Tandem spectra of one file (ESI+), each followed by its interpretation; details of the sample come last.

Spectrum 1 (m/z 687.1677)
228.0385;4|229.0248;3|229.0471;48 = C11H10NaO4+|230.0551;23 = C11H11NaO4+•|231.0272;4 = C10H8NaO5+|243.0267;5 = C11H8NaO5+|244.0339;89 = C11H9NaO5+•|245.0426;4 = C11H10NaO5+|260.0654;73 = C12H13NaO5+•|262.0481;3|398.4671;2|403.0799;3|435.1051;8 = C22H20NaO8+|449.0838;9 = C22H18NaO9+|450.0928;3|466.1226;4|467.1300;4 = C32H19O4+|481.1091;4 = C32H17O5+|643.1740;5|655.1432;7 = C33H28NaO13+ (CH4O lost)|687.1673;100 = C34H32NaO14+ (precursor)
Assignment: C34H32NaO14+; most likely C34H32O14 as [M+Na]+. No structure assigned. Confidence 0.79. Retention time: 5.4 min.

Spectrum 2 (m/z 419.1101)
90.9772;4|105.0708;2|128.0919;2|189.0544;11 = C11H9O3+|207.0656;5 = C11H11O4+|230.0535;3|300.9177;3|318.1691;3|327.0627;10 = C19H12NaO4+ (C3H8O3 lost)|342.0851;4|343.0952;3|350.8923;3|355.0562;10|375.1196;10 = C21H20NaO5+ (CO2 lost)|387.0833;50 = C21H16NaO6+ (CH4O lost)|401.0992;81 = C22H18NaO6+ (H2O lost)|419.1095;100 = C22H20NaO7+ (precursor)
Assignment: C22H20NaO7+; most likely C22H20O7 as [M+Na]+. No structure assigned. Confidence 0.82. Retention time: 5.4 min.

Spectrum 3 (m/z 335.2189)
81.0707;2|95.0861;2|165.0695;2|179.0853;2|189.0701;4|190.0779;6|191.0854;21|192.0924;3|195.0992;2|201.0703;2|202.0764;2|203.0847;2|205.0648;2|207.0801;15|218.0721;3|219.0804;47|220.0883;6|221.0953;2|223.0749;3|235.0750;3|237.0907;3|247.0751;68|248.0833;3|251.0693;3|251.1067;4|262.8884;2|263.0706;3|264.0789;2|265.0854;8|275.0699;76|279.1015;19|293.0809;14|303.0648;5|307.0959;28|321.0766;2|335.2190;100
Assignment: Ion formula C18H32NaO4+; adduct and structure open. Another ion of the same compound would help confirm this. Much of the strong signal is not assigned to this ion. Retention time: 5.5 min.

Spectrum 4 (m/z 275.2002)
79.0546;5 = C6H7+|81.0704;15 = C6H9+|83.0500;7 = C5H7O+|91.0547;6 = C7H7+|93.0703;11 = C7H9+|95.0858;10 = C7H11+|97.0652;7 = C6H9O+|105.0703;11 = C8H9+|107.0858;8 = C8H11+|109.0653;4 = C7H9O+|109.1012;7 = C8H13+|117.0707;5 = C9H9+|119.0856;9 = C9H11+|121.0647;4 = C8H9O+|121.1013;7 = C9H13+|123.0804;6 = C8H11O+|131.0850;10 = C10H11+|133.1013;9 = C10H13+|140.8888;4|145.1013;16 = C11H13+|147.1170;10 = C11H15+|159.1170;8 = C12H15+|161.0962;6 = C11H13O+|163.1128;7 = C11H15O+|173.1315;6|187.1118;7 = C13H15O+ (C5H12O lost)|210.9502;24|228.9605;6|239.1795;8 = C18H23+ (2 H2O lost)|247.2063;6 = C17H27O+ (CO lost)|257.1898;13 = C18H25O+ (H2O lost)|275.2003;100 = C18H27O2+ (precursor)
Assignment: Ion formula C18H27O2+; adduct and structure open. Confidence 1.00. Retention time: 5.6 min.

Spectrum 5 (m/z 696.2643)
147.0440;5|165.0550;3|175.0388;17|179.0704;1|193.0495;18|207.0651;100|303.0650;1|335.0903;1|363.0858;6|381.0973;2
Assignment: Tentative formulas, best first: C36H42NO13+ (score 0.59, explains 96%). Under C36H42NO13+: main product ions: 363.0858 C21H15O6+, 207.0651 C11H11O4+, 193.0495 C10H9O4+, 175.0388 C10H7O3+, 147.0440 C9H7O2+. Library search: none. Retention time: 5.7 min.

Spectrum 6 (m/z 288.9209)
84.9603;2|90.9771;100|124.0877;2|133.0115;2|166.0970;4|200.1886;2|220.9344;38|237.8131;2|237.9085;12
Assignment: Likely inorganic or metal-containing ion. Confidence 0.80. Retention time: 5.7 min.

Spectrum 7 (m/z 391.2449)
90.9776;2|149.0233;100 = C8H5O3+|167.0338;8 = C8H7O4+|189.0544;2|201.8347;1|203.2547;1|223.1735;1|310.6703;2|337.3943;2|391.2453;88 = C21H36NaO5+ (precursor)
Assignment: Best ion formula, uncertain: C21H36NaO5+. Confidence 0.72. Retention time: 5.8 min.

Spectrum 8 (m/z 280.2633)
79.0549;16 = C6H7+|81.0705;81 = C6H9+|83.0861;45 = C6H11+|90.9772;26|91.0547;14 = C7H7+|93.0704;18 = C7H9+|95.0860;100 = C7H11+|97.0652;10 = C6H9O+|97.1016;38 = C7H13+|100.0761;15 = C5H10NO+|105.0704;14 = C8H9+|107.0860;15 = C8H11+|109.1017;56 = C8H13+|111.0806;9 = C7H11O+|111.1171;15 = C8H15+|114.0915;16 = C6H12NO+|119.0861;14 = C9H11+|121.1012;26 = C9H13+|123.1169;33 = C9H15+|133.1011;39 = C10H13+|135.1167;23 = C10H15+|137.0961;9 = C9H13O+|137.1327;12 = C10H17+|147.1171;21 = C11H15+|149.1325;21 = C11H17+|151.1477;9 = C11H19+|161.1329;20|163.1485;21 = C12H19+|165.1647;12 = C12H21+|175.1484;20|179.1813;11|189.1639;11|192.9110;26|245.2259;72 = C18H29+ (H2O + NH3 lost)|263.2363;65|280.2632;54 = C18H34NO+ (precursor)
Assignment: Likely the lipid FA 18:2 amide (C18H33NO, [M+H]+). Confidence 0.78. Retention time: 5.8 min.

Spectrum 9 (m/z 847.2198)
141.8125;3|194.9534;3|210.0616;3|227.0323;6 = C11H8NaO4+|228.0393;7|229.0471;66 = C11H10NaO4+|230.0544;23|231.0637;6 = C11H12NaO4+|263.1099;3|359.1281;5 = C23H19O4+|369.9726;3|390.1067;29 = C21H19NaO6+•|391.1148;5 = C21H20NaO6+|433.0869;5|434.0970;4|435.1046;67 = C22H20NaO8+|436.1116;11 = C31H16O3+•|437.1203;8 = C22H22NaO8+|474.1317;4|492.1558;5|493.1628;7 = C29H26NaO6+|537.1507;11|551.1688;17 = C31H28NaO8+|552.1743;7|596.1609;8|641.1617;15 = C42H25O7+|771.2050;5 = C42H36NaO13+ (C2H4O3 lost)|803.2305;100 = C43H40NaO14+ (CO2 lost)
Assignment: Best ion formula, uncertain: C44H40NaO16+. Another ion of the same compound would help confirm this. Confidence 0.66. Retention time: 5.8 min.

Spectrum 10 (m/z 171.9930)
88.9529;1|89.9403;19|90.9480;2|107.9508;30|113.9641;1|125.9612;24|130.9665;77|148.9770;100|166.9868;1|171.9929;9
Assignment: Likely inorganic or metal-containing ion. Confidence 0.80. Retention time: 5.8 min.

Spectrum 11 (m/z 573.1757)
269.1181;3|319.1107;3|320.1199;3|333.0769;5 = C20H13O5+|347.1067;9 = C25H15O2+|348.1151;6|349.1234;3|365.1069;3|375.1017;15 = C26H15O3+|376.1093;8|377.1208;3|379.1327;7 = C26H19O3+|391.1312;2|393.1146;2|403.0957;24|404.1045;4|407.1278;12 = C27H19O4+|421.1086;6 = C27H17O5+|431.0901;7|435.1227;100 = C28H19O5+|439.1562;2|448.0955;3|452.1261;3|453.1326;13 = C28H21O6+|463.1173;46 = C29H19O6+|467.1491;63 = C29H23O6+|480.1189;3|481.1264;6|491.1103;5|495.1437;54 = C30H23O7+ (C2H6O3 lost)|509.1251;5 = C30H21O8+ (C2H8O2 lost)|513.1557;3|523.1418;10|527.1721;16 = C31H27O8+ (CH2O2 lost)|541.1478;3|555.1600;3
Assignment: C32H29O10+; most likely C32H28O10 as [M+H]+. No structure assigned. Confidence 0.74. Retention time: 5.9 min.

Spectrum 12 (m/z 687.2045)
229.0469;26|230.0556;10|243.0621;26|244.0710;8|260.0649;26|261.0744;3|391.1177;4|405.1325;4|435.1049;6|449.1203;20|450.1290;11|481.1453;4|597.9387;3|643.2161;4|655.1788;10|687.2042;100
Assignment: Mass differences fit CH4O to 655.1788, CO2 to 643.2161. Formula: undetermined. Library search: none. Retention time: 6.0 min.

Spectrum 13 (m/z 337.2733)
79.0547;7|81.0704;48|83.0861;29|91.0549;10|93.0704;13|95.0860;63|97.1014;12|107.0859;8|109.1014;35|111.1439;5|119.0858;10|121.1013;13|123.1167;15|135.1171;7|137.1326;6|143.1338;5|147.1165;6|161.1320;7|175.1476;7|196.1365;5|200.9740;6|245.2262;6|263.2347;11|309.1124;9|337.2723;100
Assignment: Tentative formulas, best first: C21H37O3+ (score 0.84, explains 81%). Under C21H37O3+: fragments: 245.2262 C18H29+, 175.1476 C13H19+, 161.1320 C12H17+, 147.1165 C11H15+, 137.1326 C10H17+, 135.1171 C10H15+, 123.1167 C9H15+, 121.1013 C9H13+, 119.0858 C9H11+, 109.1014 C8H13+, 107.0859 C8H11+, 97.1014 C7H13+, 95.0860 C7H11+, 93.0704 C7H9+, 91.0549 C7H7+, 83.0861 C6H11+, 81.0704 C6H9+, 79.0547 C6H7+. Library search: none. Retention time: 6.0 min.

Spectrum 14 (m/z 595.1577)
87.9144;5|92.9143;5|106.0767;6|221.0363;5|229.0480;8 = C11H10NaO4+|230.0548;7 = C11H11NaO4+•|231.0631;12 = C11H12NaO4+|387.0841;9 = C21H16NaO6+|388.0916;58 = C21H17NaO6+•|389.0980;28|409.3198;6|444.6738;6|551.1669;8 = C31H28NaO8+ (CO2 lost)|595.1564;100 = C32H28NaO10+ (precursor)
Assignment: C32H28NaO10+; most likely C32H28O10 as [M+Na]+. No structure assigned. Confidence 0.71. Retention time: 6.0 min.

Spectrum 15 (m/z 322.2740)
79.0549;40 = C6H7+|81.0705;99 = C6H9+|83.0864;13 = C6H11+|85.0654;6 = C5H9O+|91.0550;18 = C7H7+|93.0704;63 = C7H9+|95.0860;100 = C7H11+|105.0705;19 = C8H9+|107.0858;40 = C8H11+|109.1015;44 = C8H13+|119.0861;15 = C9H11+|121.1013;54 = C9H13+|123.1173;29 = C9H15+|131.0859;23 = C10H11+|133.1017;17 = C10H13+|135.1168;36 = C10H15+|145.1016;14 = C11H13+|147.1169;10 = C11H15+|149.1323;23 = C11H17+|159.1168;11 = C12H15+|161.1327;9 = C12H17+|163.1488;14 = C12H19+|172.1335;6 = C9H18NO2+|173.1327;14 = C13H17+|177.1650;14 = C13H21+|185.8895;7|187.1481;11|200.1647;8 = C11H22NO2+|201.1645;6|214.1814;7 = C12H24NO2+|240.1947;6|243.2122;18 = C18H27+ (C2H9NO2 lost)|261.2223;30 = C18H29O+ (C2H7NO lost)|304.2635;31 = C20H34NO+ (H2O lost)|305.2492;16 = C20H33O2+ (NH3 lost)|322.2748;58 = C20H36NO2+ (precursor)
Assignment: Tentatively the lipid NAE 18:3 (C20H35NO2, [M+H]+). Confidence 0.58. Retention time: 6.4 min.

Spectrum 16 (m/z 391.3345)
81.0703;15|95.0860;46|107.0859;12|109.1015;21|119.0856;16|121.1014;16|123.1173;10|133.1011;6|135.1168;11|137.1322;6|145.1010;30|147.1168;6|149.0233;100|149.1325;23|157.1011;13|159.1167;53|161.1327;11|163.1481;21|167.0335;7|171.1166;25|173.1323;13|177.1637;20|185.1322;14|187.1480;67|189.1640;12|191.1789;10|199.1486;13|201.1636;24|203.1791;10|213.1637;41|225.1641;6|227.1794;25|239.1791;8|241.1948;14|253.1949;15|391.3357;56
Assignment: Small ions: 173.1323 C13H17+, 171.1166 C13H15+, 163.1481 C12H19+, 161.1327 C12H17+, 159.1167 C12H15+, 157.1011 C12H13+, 149.1325 C11H17+, 147.1168 C11H15+, 145.1010 C11H13+, 137.1322 C10H17+, 135.1168 C10H15+, 133.1011 C10H13+, 123.1173 C9H15+, 121.1014 C9H13+, 119.0856 C9H11+, 109.1015 C8H13+, 107.0859 C8H11+, 95.0860 C7H11+, 81.0703 C6H9+. Formula: undetermined. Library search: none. Retention time: 6.6 min.

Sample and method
Source: Stachytarpheta cayennensis
MS platform: Q Exactive
Method: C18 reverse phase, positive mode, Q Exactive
Latitude and longitude as deposited: 21.63 N, 158.04 W
Extract: methanol-water (4:1)
Material: plant
Project: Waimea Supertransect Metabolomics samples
